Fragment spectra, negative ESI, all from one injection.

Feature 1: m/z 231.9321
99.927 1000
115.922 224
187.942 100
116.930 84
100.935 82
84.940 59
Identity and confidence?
Reads as inorganic or metal-containing ion. Estimated probability 0.80. RT 10.0 min. CE 53.

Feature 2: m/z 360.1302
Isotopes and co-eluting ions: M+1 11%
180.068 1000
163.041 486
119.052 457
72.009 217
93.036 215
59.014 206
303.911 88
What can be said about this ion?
Losses from the precursor: C6H12O6 to 180.068. Small ions: 72.009 C2H2NO2-, 59.014 C2H3O2-. No confident formula. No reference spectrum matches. RT 9.9 min. CE 53.

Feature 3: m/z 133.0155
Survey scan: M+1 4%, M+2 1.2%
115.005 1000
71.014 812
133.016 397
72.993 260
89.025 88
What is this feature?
Tentative composition C5HN4O-. A better scan would help confirm this. RT 9.9 min. CE 53.

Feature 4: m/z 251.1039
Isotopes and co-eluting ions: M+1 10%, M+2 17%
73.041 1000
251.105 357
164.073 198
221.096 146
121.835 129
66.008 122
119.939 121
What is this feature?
Tentative composition C12H15N2O4-. A better scan would help confirm this. Estimated probability 0.80. RT 9.8 min. CE 53.
Fragment ions: 73.041 = C2H5N2O-; 164.073 = C9H10NO2- (loss of C3H5NO2); 251.105 = C12H15N2O4- (precursor)
Candidates for C12H16N2O4 [M-H]-, with the chance of each: Ser-phe, NC(CO)C(=O)NC(Cc1ccccc1)C(=O)O (27%); not listed (73%)

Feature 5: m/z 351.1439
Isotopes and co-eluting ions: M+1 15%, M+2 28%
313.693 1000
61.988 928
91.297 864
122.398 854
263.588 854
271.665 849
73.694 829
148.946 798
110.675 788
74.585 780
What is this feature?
Tentative composition C13H24ClN4O5-. A better scan would help confirm this. Some main peaks are unassigned, so the spectrum may be mixed. RT 10.1 min. CE 53.

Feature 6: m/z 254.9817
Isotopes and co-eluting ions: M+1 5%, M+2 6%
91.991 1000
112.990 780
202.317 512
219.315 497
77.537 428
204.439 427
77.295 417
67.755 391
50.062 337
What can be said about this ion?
Tentative composition C6H7O9S-. A better scan would help confirm this. Some main peaks are unassigned, so the spectrum may be mixed. RT 10.0 min. CE 53.

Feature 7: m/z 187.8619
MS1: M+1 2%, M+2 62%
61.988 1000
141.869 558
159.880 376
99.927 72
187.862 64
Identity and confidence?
Reads as inorganic or metal-containing ion. Estimated probability 0.80. RT 9.8 min. CE 53.

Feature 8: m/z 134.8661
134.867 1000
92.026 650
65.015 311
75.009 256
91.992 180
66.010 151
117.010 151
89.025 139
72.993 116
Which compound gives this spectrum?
No confident formula. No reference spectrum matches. The spectrum may be mixed. RT 9.8 min. CE 53.

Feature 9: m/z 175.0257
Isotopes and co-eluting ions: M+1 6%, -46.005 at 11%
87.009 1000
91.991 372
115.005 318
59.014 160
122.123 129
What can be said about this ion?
Possibly a dimer of the ion at 87.009. Losses from the precursor: C2H4O2 to 115.005. Small ions: 59.014 C2H3O2-. No confident formula. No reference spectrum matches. RT 9.7 min. CE 53.

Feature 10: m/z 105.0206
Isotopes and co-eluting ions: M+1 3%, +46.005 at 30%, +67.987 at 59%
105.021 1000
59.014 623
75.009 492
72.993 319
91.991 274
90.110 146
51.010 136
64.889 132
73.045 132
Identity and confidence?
Losses from the precursor: CH2O to 75.009, CH4O to 72.993. Small ions: 75.009 C2H3O3-, 72.993 C2HO3-, 59.014 C2H3O2-. No confident formula. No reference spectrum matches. RT 10.0 min. CE 53.

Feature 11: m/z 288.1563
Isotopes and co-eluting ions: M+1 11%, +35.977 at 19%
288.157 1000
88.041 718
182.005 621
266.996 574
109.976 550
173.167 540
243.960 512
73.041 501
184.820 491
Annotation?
Ion formula C12H22N3O5-; adduct and structure open. A better scan would help confirm this. RT 9.9 min. CE 53.

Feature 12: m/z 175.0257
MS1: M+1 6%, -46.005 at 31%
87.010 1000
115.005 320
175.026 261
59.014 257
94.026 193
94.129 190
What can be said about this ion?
Tentative composition C7H3N4O2-. May be an in-source fragment. Some main peaks are unassigned, so the spectrum may be mixed. RT 10.1 min. CE 53.

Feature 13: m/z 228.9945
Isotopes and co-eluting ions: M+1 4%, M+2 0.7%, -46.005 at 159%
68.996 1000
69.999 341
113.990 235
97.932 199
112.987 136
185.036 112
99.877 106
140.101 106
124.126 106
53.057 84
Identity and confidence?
Ion formula C4H3F6O4-; adduct and structure open. A better scan would help confirm this. Some main peaks are unassigned, so the spectrum may be mixed. RT 9.8 min. CE 53.

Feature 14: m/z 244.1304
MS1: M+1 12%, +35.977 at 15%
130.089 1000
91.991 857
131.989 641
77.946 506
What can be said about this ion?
Ion formula C10H18N3O4-; adduct and structure open. A better scan would help confirm this. RT 9.7 min. CE 53.

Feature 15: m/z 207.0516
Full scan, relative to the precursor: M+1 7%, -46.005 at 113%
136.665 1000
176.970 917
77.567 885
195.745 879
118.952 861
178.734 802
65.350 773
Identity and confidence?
Tentative composition C7H11O7-. A better scan would help confirm this. Some main peaks are unassigned, so the spectrum may be mixed. RT 10.1 min. CE 53.

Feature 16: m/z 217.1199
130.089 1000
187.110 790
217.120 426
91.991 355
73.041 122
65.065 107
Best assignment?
Tentative composition C9H17N2O4-. A better scan would help confirm this. The spectrum may be mixed. RT 9.7 min. CE 53.

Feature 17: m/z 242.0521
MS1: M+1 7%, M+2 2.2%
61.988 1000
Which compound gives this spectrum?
Losses from the precursor: C6H12O6 to 61.988. Formula candidates: C6H12NO9- (59% of fragment height); C7H16NO4S2- (59% of fragment height). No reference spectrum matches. RT 9.7 min. CE 53.

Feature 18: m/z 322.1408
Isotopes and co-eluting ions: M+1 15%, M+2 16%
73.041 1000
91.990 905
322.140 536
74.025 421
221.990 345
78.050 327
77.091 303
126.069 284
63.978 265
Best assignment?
C15H20N3O5-; most likely C15H21N3O5 as [M-H]-. No structure assigned. A better scan would help confirm this. Estimated probability 0.93. RT 9.9 min. CE 53.
Fragment ions: 73.041 = C2H5N2O-; 74.025 = C2H4NO2-; 322.140 = C15H20N3O5- (precursor)
Candidates for C15H21N3O5 [M-H]-, with the chance of each: Thr-Phe-Gly, CC(O)C(N)C(=O)NC(Cc1ccccc1)C(=O)NCC(=O)O (15%); Gly-Phe-Thr, CC(O)C(NC(=O)C(Cc1ccccc1)NC(=O)CN)C(=O)O (12%); not listed (73%)

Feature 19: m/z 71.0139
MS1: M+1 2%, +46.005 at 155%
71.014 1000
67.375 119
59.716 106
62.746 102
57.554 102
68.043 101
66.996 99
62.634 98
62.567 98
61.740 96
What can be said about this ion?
Ion formula C3H3O2-; adduct and structure open. Another ion of the same compound would help confirm this. RT 9.9 min. CE 53.

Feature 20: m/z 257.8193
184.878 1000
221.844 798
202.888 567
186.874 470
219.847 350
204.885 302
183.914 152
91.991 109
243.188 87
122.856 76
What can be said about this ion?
Reads as inorganic or metal-containing ion. Estimated probability 0.80. RT 9.8 min. CE 53.

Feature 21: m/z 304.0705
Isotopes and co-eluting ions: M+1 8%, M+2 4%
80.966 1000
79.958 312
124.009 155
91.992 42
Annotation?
Likely calcium adduct ion: CaC10H18NO7-. Estimated probability 0.55. RT 9.8 min. CE 53.

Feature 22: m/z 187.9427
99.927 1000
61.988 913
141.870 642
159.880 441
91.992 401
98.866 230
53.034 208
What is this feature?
Reads as inorganic or metal-containing ion. Estimated probability 0.80. RT 10.0 min. CE 53.

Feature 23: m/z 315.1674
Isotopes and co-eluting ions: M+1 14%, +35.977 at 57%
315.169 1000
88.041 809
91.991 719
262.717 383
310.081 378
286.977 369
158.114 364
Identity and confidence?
C13H23N4O5-; most likely C13H24N4O5 as [M-H]-. No structure assigned. A better scan would help confirm this. Estimated probability 0.78. RT 10.1 min. CE 53.
Fragment ions: 88.041 = C3H6NO2-; 315.169 = C13H23N4O5- (precursor)

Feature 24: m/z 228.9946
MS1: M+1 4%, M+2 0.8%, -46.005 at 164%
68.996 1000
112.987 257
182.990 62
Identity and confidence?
Tentative composition C4H3F6O4-. Estimated probability 0.84. RT 10.0 min. CE 53.
Fragment ions: 68.996 = CF3-; 182.990 = C3HF6O2- (loss of CH2O2)

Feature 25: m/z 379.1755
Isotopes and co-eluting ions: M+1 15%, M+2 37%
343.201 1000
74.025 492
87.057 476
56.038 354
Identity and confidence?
C15H28ClN4O5-; most likely C15H28N4O5 as [M+Cl]-. No structure assigned. Another ion of the same compound would help confirm this. Estimated probability 0.82. RT 9.7 min. CE 53.
Fragment ions: 74.025 = C2H4NO2-; 87.057 = C3H7N2O-

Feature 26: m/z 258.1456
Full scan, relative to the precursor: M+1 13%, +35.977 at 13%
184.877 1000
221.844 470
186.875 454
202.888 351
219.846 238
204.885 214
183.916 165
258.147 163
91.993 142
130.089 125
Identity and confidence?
Reads as inorganic or metal-containing ion. Estimated probability 0.80. RT 9.7 min. CE 53.

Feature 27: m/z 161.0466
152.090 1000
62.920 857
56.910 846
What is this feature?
Tentative composition C7H5N4O-. Another ion of the same compound would help confirm this. The spectrum may be mixed. RT 9.8 min. CE 53.

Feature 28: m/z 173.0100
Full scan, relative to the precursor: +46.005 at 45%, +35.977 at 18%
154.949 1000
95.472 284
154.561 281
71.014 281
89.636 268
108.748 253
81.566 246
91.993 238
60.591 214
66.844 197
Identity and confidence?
Reads as inorganic or metal-containing ion. A better scan would help confirm this. Estimated probability 0.78. RT 10.1 min. CE 53.

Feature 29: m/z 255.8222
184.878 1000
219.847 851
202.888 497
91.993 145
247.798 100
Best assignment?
Reads as inorganic or metal-containing ion. Estimated probability 0.80. RT 9.7 min. CE 53.

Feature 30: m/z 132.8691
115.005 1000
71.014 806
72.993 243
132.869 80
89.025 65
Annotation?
No confident formula. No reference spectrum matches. The spectrum may be mixed. RT 9.8 min. CE 53.

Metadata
Mass spectrometer: Thermo Q Exactive Orbitrap
Run type: pooled QC
Sample metadata: material: Duodenum; sample source: Quality Control; treatment group: Quality Control; chromatography: HILIC; Merck SeQuant ZIC-HILIC (150 x 2.1 mm, 5 µm)
Study: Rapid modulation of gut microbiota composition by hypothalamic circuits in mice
